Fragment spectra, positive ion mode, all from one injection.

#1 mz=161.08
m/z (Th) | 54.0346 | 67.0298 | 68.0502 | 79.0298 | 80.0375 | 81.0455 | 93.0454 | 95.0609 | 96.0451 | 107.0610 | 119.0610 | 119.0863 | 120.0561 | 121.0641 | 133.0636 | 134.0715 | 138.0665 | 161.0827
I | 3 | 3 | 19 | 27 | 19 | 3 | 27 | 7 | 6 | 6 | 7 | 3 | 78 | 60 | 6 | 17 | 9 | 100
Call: Fragments with one fitting formula: 107.0610 C6H7N2+, 96.0451 C5H6NO+, 95.0609 C5H7N2+, 93.0454 C5H5N2+, 79.0298 C4H3N2+. Formula: undetermined. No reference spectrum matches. Elutes at 9.9 min.

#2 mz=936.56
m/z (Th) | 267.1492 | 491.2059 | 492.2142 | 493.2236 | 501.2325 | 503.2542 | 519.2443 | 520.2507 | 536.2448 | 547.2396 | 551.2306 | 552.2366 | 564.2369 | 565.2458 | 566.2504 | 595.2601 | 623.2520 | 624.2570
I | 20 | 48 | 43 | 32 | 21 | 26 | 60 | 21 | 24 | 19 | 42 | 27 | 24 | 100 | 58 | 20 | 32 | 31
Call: Tentative composition C55H75N4O9+. What was isolated is the M+1 isotope of that ion. Elutes at 9.9 min.

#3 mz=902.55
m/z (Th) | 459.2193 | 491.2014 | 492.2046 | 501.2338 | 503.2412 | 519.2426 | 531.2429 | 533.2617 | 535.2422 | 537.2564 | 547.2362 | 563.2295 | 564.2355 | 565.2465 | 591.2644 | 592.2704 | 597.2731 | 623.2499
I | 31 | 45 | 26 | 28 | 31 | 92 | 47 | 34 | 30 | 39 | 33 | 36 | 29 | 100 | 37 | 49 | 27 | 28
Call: Tentative composition C55H73N4O7+. What was isolated is the M+1 isotope of that ion. Elutes at 9.9 min.

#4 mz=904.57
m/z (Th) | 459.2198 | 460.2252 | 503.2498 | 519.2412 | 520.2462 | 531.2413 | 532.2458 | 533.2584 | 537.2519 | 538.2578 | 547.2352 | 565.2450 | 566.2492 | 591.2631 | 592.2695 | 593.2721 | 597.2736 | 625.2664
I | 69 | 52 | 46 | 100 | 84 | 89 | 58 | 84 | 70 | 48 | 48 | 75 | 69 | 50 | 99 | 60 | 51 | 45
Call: Tentative composition C55H75N4O7+. What was isolated is the M+1 isotope of that ion. Elutes at 9.9 min.

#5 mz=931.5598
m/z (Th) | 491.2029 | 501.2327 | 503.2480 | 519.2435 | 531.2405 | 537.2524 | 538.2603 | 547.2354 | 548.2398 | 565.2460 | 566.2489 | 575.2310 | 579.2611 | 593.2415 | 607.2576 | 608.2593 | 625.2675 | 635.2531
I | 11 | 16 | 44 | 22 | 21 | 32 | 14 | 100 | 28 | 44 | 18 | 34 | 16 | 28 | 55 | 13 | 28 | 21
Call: Formula: undetermined. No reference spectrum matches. Elutes at 9.9 min.

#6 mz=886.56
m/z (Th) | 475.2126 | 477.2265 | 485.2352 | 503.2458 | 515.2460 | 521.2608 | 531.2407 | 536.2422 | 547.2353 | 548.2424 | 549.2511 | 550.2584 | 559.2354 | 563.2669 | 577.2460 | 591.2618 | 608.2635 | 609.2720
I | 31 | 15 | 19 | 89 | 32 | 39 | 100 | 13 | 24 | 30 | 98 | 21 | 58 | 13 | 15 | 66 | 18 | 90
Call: Tentative composition C55H73N4O6+. What was isolated is the M+1 isotope of that ion. Elutes at 10.0 min.

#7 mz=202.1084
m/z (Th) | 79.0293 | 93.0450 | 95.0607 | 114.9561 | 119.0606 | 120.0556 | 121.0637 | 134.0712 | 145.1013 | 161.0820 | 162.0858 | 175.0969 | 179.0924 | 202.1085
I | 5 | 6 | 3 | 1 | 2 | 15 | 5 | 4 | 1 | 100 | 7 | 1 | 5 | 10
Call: Fragments with one fitting formula: 120.0556 C6H6N3+, 93.0450 C5H5N2+, 79.0293 C4H3N2+. Formula: undetermined. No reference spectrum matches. Elutes at 10.0 min.

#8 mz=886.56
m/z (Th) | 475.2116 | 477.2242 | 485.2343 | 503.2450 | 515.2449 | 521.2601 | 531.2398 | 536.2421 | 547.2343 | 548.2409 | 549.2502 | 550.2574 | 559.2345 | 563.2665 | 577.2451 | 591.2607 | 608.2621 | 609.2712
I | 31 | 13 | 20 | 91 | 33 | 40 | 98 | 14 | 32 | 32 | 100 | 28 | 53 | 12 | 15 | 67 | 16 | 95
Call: Tentative composition C55H73N4O6+. What was isolated is the M+1 isotope of that ion. Elutes at 10.0 min.

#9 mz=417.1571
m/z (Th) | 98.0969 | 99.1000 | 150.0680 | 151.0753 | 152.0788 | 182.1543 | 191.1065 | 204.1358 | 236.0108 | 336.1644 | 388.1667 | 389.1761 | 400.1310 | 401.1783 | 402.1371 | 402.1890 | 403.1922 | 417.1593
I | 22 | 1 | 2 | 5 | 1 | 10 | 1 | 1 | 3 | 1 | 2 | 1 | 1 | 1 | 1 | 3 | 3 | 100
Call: Fragments with one fitting formula: 98.0969 C6H12N+. Formula: undetermined. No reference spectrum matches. Elutes at 10.0 min.

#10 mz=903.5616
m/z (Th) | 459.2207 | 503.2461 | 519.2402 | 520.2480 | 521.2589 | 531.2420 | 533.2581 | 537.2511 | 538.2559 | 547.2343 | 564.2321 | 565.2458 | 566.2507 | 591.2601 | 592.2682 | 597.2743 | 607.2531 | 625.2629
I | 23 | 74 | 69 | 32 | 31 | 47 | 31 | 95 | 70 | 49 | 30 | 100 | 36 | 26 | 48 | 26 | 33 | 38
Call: Formula: undetermined. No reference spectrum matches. Elutes at 10.0 min.

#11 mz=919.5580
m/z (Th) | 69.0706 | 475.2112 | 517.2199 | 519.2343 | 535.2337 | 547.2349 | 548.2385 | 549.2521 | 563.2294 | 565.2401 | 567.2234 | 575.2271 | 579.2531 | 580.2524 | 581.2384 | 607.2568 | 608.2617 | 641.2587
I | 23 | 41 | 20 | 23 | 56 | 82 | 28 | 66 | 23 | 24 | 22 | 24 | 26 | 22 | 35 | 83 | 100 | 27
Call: Fragments with one fitting formula: 69.0706 C5H9+. Formula: undetermined. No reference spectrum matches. Elutes at 10.0 min.

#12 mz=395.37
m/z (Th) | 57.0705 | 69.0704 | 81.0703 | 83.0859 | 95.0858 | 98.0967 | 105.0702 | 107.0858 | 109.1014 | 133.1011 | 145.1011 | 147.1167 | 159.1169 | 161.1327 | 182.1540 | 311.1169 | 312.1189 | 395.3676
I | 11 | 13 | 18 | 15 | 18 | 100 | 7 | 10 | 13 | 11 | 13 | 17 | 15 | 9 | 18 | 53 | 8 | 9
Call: Fragments with one fitting formula: 161.1327 C12H17+, 159.1169 C12H15+, 147.1167 C11H15+, 145.1011 C11H13+, 109.1014 C8H13+, 107.0858 C8H11+, 105.0702 C8H9+, 98.0967 C6H12N+, 95.0858 C7H11+, 83.0859 C6H11+, 81.0703 C6H9+, 69.0704 C5H9+, 57.0705 C4H9+. Formula: undetermined. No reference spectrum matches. Elutes at 10.0 min.

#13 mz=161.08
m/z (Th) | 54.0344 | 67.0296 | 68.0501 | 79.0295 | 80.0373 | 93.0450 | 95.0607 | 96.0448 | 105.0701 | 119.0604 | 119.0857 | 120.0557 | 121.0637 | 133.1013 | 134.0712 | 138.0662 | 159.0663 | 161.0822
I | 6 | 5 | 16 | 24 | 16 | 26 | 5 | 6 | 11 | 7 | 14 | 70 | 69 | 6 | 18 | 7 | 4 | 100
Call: Fragments with one fitting formula: 96.0448 C5H6NO+, 95.0607 C5H7N2+, 93.0450 C5H5N2+, 79.0295 C4H3N2+, 68.0501 C4H6N+, 67.0296 C3H3N2+, 54.0344 C3H4N+. Formula: undetermined. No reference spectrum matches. Elutes at 10.0 min.

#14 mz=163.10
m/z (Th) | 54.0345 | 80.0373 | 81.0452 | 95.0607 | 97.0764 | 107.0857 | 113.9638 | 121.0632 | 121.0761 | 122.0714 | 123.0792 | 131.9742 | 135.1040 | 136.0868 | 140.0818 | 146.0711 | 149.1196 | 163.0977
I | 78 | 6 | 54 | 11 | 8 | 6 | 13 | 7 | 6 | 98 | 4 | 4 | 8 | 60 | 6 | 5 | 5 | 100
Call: Fragments with one fitting formula: 107.0857 C8H11+, 95.0607 C5H7N2+, 81.0452 C4H5N2+. Formula: undetermined. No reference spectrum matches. Elutes at 10.0 min.

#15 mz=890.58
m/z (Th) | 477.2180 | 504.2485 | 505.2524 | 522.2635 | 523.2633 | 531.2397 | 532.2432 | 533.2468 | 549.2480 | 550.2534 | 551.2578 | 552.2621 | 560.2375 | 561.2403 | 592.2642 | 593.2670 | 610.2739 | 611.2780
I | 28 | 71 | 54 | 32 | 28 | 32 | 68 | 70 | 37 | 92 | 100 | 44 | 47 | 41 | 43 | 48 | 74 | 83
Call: Formula: undetermined. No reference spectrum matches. Elutes at 10.0 min.

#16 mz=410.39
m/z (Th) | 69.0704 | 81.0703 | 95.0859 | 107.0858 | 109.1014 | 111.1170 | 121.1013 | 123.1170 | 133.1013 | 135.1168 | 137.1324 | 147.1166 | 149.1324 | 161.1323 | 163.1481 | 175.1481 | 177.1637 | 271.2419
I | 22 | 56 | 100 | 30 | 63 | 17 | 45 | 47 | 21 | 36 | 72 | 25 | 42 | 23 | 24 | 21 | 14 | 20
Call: Fragments with one fitting formula: 163.1481 C12H19+, 161.1323 C12H17+, 149.1324 C11H17+, 147.1166 C11H15+, 137.1324 C10H17+, 135.1168 C10H15+, 123.1170 C9H15+, 111.1170 C8H15+, 109.1014 C8H13+, 107.0858 C8H11+, 95.0859 C7H11+, 81.0703 C6H9+, 69.0704 C5H9+. Formula: undetermined. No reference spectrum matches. Elutes at 10.1 min.

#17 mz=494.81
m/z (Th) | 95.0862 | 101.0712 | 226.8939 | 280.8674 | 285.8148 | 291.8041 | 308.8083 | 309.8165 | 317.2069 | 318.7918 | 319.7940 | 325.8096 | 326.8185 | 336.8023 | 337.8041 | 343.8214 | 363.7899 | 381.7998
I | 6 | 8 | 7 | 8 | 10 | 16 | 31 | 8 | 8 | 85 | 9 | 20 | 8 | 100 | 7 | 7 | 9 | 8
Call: Reads as inorganic or metal-containing ion. Elutes at 10.1 min.

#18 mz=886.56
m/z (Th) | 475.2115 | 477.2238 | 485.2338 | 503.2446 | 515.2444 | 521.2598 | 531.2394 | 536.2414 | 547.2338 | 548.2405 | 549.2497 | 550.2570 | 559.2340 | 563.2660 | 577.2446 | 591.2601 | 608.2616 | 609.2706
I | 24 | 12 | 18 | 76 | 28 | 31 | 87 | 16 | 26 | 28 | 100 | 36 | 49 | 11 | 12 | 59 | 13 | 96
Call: C55H73N4O6+; most likely C55H72N4O6 as [M+H]+. No structure assigned. What was isolated is the M+1 isotope of that ion. Elutes at 10.1 min.

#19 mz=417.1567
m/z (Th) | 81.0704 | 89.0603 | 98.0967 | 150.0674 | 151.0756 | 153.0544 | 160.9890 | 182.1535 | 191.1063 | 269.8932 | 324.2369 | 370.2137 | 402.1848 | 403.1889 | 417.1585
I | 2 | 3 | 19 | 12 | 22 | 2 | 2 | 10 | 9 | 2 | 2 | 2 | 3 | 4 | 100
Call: Fragments with one fitting formula: 98.0967 C6H12N+, 89.0603 C4H9O2+, 81.0704 C6H9+. Formula: undetermined. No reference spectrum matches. Elutes at 10.1 min.

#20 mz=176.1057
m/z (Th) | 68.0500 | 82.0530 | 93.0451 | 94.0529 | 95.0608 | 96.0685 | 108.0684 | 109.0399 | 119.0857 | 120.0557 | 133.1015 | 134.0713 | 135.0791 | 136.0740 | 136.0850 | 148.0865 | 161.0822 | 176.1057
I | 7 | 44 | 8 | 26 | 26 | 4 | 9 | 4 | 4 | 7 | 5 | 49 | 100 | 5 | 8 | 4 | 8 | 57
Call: Fragments with one fitting formula: 161.0822 C8H9N4+, 134.0713 C7H8N3+, 120.0557 C6H6N3+, 68.0500 C4H6N+. Formula: undetermined. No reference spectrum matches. Elutes at 10.1 min.

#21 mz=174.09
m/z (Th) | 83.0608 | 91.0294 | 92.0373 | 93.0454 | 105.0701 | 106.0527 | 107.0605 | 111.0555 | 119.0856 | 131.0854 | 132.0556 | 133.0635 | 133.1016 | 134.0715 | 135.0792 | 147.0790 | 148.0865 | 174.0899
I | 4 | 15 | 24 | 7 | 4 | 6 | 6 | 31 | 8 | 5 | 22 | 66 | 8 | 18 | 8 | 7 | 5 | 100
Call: Fragments with one fitting formula: 134.0715 C7H8N3+, 132.0556 C7H6N3+, 131.0854 C10H11+, 119.0856 C9H11+, 107.0605 C6H7N2+, 105.0701 C8H9+. Formula: undetermined. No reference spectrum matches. Elutes at 10.1 min.

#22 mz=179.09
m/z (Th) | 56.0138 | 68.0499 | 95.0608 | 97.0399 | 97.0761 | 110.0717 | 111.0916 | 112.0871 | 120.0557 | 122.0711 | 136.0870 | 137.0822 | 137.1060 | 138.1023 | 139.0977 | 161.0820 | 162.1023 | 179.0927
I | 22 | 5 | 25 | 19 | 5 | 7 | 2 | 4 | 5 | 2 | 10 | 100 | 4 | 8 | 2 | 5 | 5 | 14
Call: Fragments with one fitting formula: 137.0822 C6H9N4+, 110.0717 C5H8N3+, 97.0761 C5H9N2+, 97.0399 C4H5N2O+, 95.0608 C5H7N2+, 56.0138 C2H2NO+. Formula: undetermined. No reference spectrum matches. Elutes at 10.1 min.

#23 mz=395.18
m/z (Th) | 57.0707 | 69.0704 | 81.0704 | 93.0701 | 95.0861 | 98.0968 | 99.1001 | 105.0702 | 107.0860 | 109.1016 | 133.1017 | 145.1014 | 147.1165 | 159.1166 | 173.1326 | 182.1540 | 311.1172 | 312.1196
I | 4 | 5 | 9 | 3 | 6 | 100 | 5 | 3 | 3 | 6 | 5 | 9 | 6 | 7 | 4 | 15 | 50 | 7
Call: Fragments with one fitting formula: 159.1166 C12H15+, 147.1165 C11H15+, 145.1014 C11H13+, 109.1016 C8H13+, 98.0968 C6H12N+, 95.0861 C7H11+, 81.0704 C6H9+. Formula: undetermined. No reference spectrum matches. Elutes at 10.1 min.

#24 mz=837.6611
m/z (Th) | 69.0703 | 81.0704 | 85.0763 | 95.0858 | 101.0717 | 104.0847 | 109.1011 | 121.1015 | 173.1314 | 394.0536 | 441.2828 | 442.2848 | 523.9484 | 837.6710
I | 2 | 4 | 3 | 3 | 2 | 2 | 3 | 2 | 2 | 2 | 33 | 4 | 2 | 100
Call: Fragments with one fitting formula: 109.1011 C8H13+, 101.0717 C4H9N2O+, 95.0858 C7H11+, 85.0763 C4H9N2+, 81.0704 C6H9+, 69.0703 C5H9+. Formula: undetermined. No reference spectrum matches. Elutes at 10.1 min.

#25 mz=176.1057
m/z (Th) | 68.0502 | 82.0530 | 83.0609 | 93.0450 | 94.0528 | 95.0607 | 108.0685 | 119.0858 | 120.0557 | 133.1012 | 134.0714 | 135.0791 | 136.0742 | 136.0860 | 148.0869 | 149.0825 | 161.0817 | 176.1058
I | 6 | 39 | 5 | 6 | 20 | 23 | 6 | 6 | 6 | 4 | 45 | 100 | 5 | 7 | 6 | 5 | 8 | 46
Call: Fragments with one fitting formula: 148.0869 C8H10N3+, 134.0714 C7H8N3+, 120.0557 C6H6N3+, 119.0858 C9H11+, 68.0502 C4H6N+. Formula: undetermined. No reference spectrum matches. Elutes at 10.1 min.

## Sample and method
Organism: Euphorbiaceae
Instrument: Q-Exactive Plus
Preparation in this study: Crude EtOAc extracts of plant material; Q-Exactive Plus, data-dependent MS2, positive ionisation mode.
Sample metadata: material: plant crude extract; setting: New Caledonia; method: Q-Exactive Plus, ddMS2, positive mode; extract: ethyl acetate
Title: New Caledonian Euphorbiaceae part1
Keywords: euphorbiaceae, new-caledonia
MassIVE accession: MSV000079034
